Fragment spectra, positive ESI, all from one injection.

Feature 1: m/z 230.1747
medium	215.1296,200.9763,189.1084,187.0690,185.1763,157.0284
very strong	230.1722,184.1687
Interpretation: Tentative formulas, best first: C12H24NO3+ 0.65. Top candidate: [M+H]+ of C12H23NO3. Losses from the precursor: CH2O2 to 184.1687. Retention 2.8 min.

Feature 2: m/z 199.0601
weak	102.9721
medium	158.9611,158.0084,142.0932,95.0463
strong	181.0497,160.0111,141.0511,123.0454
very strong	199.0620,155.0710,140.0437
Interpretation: Losses from the precursor: H2O to 181.0497, CO2 to 155.0710. Retention 3.1 min.

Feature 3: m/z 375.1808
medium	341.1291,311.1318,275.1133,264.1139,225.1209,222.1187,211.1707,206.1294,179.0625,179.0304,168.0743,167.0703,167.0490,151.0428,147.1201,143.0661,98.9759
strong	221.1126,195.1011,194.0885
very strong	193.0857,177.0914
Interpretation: The ion is C21H27O6+. This scan alone may not settle the call. Estimated probability 0.93. Retention 3.2 min.
Possible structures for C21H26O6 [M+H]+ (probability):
C=CCc1cc(OC)c(OC(C)C(O)c2ccc(O)c(OC)c2)c(OC)c1 0.17
other 0.83
Peaks:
167.0490 = C12H7O+
167.0703 = C9H11O3+
177.0914 = C11H13O2+
193.0857 = C11H13O3+
195.1011 = C11H15O3+
211.1707 = C13H23O2+

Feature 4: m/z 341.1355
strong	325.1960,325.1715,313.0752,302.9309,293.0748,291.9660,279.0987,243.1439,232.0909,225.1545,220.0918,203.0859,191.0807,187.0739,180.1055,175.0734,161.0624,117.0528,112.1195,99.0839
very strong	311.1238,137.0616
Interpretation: Losses from the precursor: CH2O to 311.1238. Retention 3.6 min.

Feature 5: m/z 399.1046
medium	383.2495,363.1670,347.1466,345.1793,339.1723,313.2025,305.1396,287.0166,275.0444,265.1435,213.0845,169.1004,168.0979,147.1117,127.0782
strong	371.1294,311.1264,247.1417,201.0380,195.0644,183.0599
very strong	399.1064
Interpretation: Best ion formula, uncertain: C19H20NaO8+. This ion alone may not settle the call. Some main peaks are unassigned, so the spectrum may be mixed. Retention 3.6 min.

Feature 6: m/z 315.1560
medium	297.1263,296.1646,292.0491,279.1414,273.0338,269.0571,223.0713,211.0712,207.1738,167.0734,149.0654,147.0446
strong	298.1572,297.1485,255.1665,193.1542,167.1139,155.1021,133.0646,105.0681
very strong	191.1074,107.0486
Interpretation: Ion C19H23O4+, likely [M+H]+ of C19H22O4; structure open. This scan alone may not settle the call. Estimated probability 0.80. Retention 3.8 min.
Peaks:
107.0486 = C7H7O+
133.0646 = C9H9O+
147.0446 = C9H7O2+
191.1074 = C12H15O2+
297.1485 = C19H21O3+
298.1572 = C19H22O3+•

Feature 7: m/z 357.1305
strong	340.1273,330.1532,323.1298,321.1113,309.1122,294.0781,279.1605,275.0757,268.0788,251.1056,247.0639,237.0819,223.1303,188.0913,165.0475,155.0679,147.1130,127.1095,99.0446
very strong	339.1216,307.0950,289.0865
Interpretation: Losses from the precursor: H2O to 339.1216, 2 H2O to 321.1113. Fragments with one fitting formula: 99.0446 C5H7O2+. Retention 3.9 min.

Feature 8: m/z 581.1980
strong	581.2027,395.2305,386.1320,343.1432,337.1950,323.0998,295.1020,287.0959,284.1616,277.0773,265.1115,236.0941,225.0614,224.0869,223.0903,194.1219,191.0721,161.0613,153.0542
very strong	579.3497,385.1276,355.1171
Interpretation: Best ion formula, uncertain: C29H34NaO11+. This scan alone may not settle the call. Estimated probability 0.71. Retention 4.2 min.
Peaks:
153.0542 = C8H9O3+
225.0614 = C7H13O8+
277.0773 = C7H17O11+
284.1616 = C15H24O5+•
287.0959 = C9H19O10+
295.1020 = C11H19O9+
386.1320 = C19H23NaO7+•
581.2027 = C29H34NaO11+ (precursor)

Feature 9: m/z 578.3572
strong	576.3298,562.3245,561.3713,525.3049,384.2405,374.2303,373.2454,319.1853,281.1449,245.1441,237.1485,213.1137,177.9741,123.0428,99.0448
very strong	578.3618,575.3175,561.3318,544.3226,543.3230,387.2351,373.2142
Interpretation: Losses from the precursor: NH3 to 561.3318, H2O + NH3 to 543.3230. Fragments with one fitting formula: 99.0448 C5H7O2+. Retention 5.1 min.

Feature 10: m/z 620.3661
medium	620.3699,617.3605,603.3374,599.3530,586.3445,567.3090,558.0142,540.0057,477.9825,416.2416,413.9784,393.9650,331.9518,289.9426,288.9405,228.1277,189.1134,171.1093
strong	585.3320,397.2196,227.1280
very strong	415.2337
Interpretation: Best ion formula, uncertain: C30H54NO12+. Retention 5.3 min.
Peaks:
189.1134 = C9H17O4+
227.1280 = C12H19O4+
397.2196 = C21H33O7+
415.2337 = C21H35O8+
416.2416 = C21H36O8+•
603.3374 = C30H51O12+
620.3699 = C30H54NO12+ (precursor)

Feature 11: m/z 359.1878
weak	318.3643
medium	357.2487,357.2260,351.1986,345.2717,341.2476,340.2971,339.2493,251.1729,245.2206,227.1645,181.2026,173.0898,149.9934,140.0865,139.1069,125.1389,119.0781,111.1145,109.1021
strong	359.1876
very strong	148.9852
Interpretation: Best ion formula, uncertain: C16H32NaO5S+. This scan alone may not settle the call. Retention 6.0 min.

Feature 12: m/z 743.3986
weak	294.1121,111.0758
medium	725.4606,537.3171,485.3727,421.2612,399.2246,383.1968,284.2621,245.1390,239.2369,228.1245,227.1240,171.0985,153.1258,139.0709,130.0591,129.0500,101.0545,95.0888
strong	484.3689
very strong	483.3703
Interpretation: Likely the lipid PI 25:1;O2 (C34H63O15P, [M+H]+). Estimated probability 0.82. Retention 6.3 min.
Peaks:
239.2369 = C16H31O+
245.1390 = C12H21O5+
383.1968 = C20H32O5P+
483.3703 = C28H51O6+
537.3171 = C26H50O9P+

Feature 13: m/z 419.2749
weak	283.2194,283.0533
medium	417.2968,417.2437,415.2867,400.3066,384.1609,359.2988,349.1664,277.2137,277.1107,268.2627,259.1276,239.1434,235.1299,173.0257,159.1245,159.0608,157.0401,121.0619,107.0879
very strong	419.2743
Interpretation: Best ion formula, uncertain: C23H40NaO5+. This ion alone may not settle the call. Retention 6.4 min.

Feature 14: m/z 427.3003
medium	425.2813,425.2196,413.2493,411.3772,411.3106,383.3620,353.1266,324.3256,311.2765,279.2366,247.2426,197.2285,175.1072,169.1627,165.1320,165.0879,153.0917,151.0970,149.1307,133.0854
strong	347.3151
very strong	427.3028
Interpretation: Best ion formula, uncertain: C22H44NaO6+. This ion alone may not settle the call. Retention 6.8 min.

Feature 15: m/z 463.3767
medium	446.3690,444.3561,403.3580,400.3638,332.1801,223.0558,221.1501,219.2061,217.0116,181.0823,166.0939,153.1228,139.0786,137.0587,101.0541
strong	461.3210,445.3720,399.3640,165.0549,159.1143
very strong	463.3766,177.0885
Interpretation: Best ion formula, uncertain: C29H51O4+. Some main peaks are unassigned, so the spectrum may be mixed. Retention 7.8 min.

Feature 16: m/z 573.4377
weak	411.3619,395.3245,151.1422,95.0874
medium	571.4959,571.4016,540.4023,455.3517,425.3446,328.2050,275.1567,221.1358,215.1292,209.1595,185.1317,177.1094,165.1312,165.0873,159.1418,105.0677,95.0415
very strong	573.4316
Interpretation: Best ion formula, uncertain: C30H62NaO8+. This ion alone may not settle the call. Retention 7.8 min.

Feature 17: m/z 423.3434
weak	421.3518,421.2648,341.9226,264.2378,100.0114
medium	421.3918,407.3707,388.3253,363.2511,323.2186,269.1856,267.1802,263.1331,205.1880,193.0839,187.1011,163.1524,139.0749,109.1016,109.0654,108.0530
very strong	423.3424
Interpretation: Fragments with one fitting formula: 109.1016 C8H13+, 109.0654 C7H9O+. Retention 8.0 min.

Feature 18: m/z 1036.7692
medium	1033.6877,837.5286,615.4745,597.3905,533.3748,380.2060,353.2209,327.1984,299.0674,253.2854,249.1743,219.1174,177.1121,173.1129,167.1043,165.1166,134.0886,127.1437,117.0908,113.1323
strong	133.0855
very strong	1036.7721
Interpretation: Fragments with one fitting formula: 113.1323 C8H17+. Retention 8.1 min.

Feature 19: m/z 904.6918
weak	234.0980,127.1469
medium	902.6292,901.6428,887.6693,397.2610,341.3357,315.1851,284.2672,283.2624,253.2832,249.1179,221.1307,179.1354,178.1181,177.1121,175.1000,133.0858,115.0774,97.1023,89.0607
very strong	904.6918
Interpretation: Losses from the precursor: NH3 to 887.6693. Fragments with one fitting formula: 127.1469 C9H19+, 97.1023 C7H13+, 89.0607 C4H9O2+. Commonly read as 89.0607 (polyethylene glycol unit), though other structures fit. Retention 8.2 min.

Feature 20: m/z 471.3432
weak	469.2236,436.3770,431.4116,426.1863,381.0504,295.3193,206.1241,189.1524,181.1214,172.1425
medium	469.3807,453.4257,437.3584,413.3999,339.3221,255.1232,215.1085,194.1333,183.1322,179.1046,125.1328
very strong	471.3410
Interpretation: Fragments with one fitting formula: 125.1328 C9H17+. Retention 8.6 min.

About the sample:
Source: Homo sapiens
Acquired on: maXis
Preparation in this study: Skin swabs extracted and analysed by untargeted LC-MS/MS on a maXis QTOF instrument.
Material: skin swab
Clinical group: healthy
Dataset: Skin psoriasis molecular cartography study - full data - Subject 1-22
Keywords: Skin, Psoriasis
